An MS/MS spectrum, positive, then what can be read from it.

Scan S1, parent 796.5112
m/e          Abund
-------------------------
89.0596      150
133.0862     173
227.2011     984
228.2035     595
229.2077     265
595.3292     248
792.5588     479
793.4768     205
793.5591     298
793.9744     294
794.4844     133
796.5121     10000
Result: Small ions: 89.0596 C4H9O2+. Possible markers: 89.0596 (polyethylene glycol unit). No formula scored well. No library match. tR 6.3 min.

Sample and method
Organism or sample type: Homo sapiens
Acquired on: maXis impact HD
Study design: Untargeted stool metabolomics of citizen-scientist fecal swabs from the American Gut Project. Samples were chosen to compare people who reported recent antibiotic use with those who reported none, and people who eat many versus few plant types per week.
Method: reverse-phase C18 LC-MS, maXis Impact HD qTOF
Material: stool (fecal swab)
Extract: 90% ethanol-water
Data set: American Gut Phase 1 - Metabolomics
Accession: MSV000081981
